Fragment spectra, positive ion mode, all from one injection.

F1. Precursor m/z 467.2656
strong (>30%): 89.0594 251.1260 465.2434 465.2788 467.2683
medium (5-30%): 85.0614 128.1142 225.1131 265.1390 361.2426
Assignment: By mass alone: 89.0594 C4H9O2+. Retention 233 s.

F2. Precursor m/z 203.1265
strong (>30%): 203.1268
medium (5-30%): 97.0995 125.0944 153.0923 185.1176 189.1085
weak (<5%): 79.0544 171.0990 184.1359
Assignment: Composition C10H19O4+; not identified further. A better scan would help confirm this. Retention 235 s.

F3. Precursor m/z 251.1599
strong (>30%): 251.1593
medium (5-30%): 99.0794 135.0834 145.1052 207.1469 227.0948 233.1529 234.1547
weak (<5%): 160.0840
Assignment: Tentative composition C13H24NaO3+. A better scan would help confirm this. Retention 236 s.

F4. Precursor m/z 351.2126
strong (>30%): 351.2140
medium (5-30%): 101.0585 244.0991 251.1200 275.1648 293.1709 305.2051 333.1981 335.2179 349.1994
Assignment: Tentative composition C18H32NaO5+. Another ion of the same compound would help confirm this. Retention 237 s.

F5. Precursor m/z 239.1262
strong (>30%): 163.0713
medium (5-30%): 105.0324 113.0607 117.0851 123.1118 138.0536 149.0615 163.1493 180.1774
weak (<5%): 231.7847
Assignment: Composition C13H19O4+; not identified further. A better scan would help confirm this. Much of the strong signal is not assigned to this ion. Retention 238 s.

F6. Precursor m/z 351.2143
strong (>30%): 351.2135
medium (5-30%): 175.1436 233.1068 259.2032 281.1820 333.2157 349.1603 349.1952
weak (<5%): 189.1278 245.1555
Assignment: Tentative composition C20H31O5+. A better scan would help confirm this. Retention 238 s.

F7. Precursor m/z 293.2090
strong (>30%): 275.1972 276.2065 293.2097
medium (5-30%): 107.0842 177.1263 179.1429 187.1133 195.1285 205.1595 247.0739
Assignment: Composition C18H29O3+; not identified further. A better scan would help confirm this. Retention 238 s.

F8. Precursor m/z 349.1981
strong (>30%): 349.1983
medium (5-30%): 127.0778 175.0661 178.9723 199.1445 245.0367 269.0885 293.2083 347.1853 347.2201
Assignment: Tentative composition C20H29O5+. A better scan would help confirm this. Retention 241 s.

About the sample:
Organism or sample type: Homo sapiens
Mass spectrometer: maXis
Preparation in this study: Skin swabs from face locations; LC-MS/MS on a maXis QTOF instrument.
Material: facial skin swab
Treatment: Colgate facial cleanser
Time: day 1, 0 hours after first use
Dataset: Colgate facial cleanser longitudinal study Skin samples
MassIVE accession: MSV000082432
